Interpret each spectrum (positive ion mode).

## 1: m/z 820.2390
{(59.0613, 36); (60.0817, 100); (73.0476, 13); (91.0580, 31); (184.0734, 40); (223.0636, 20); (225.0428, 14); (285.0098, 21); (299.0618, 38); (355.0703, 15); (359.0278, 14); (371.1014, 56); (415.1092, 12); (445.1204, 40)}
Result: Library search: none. Formula: undetermined. By mass alone: 60.0817 C3H10N+, 59.0613 C2H7N2+. Retention 15.6 min.

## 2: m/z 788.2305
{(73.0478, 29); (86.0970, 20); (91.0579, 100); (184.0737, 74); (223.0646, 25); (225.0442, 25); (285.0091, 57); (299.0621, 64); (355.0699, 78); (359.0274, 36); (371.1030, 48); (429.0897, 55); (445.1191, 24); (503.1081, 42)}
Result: Likely siloxane background ion. Retention 15.6 min.

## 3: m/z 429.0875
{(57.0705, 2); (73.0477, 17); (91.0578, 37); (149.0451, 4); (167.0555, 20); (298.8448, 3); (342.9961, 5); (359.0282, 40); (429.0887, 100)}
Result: Likely siloxane background ion. Retention 15.6 min.

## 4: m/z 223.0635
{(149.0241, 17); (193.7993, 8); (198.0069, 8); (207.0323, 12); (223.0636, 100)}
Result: Reads as calcium adduct ion (CaC10H15O3+). A better scan would help confirm this. Retention 15.6 min.

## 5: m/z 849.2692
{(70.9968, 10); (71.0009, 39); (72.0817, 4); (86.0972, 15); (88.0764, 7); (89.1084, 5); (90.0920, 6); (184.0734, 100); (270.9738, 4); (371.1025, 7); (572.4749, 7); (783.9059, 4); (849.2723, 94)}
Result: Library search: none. Formula: undetermined. By mass alone: 90.0920 C4H12NO+, 88.0764 C4H10NO+, 86.0972 C5H12N+. Retention 15.6 min.

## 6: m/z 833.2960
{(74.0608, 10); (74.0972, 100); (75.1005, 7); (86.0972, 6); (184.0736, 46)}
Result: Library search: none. Formula: undetermined. By mass alone: 86.0972 C5H12N+, 74.0972 C4H12N+, 74.0608 C3H8NO+. Retention 15.6 min.

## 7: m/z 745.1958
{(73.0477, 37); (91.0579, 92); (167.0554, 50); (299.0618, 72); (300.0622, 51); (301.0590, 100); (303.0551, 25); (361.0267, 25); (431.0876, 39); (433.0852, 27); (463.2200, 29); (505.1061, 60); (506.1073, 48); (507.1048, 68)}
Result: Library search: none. Formula: undetermined. Retention 15.6 min.

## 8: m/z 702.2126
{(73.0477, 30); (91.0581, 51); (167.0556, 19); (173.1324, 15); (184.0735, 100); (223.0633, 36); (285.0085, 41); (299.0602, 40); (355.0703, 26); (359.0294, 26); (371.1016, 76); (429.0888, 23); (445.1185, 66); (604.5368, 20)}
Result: Likely siloxane background ion. Retention 15.7 min.

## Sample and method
Sample origin: Mus musculus
Mass spectrometer: Q Exactive
Preparation in this study: Mouse whole brain chloroform lipid extract diluted 3x; reverse phase LC, Q Exactive, positive electrospray, MS/MS with inclusion list at several collision energies.
Material: whole brain
Method: reverse phase LC, Q Exactive, positive mode
Genotype: wild type
Extract: chloroform lipid extract, 3x diluted
Dataset: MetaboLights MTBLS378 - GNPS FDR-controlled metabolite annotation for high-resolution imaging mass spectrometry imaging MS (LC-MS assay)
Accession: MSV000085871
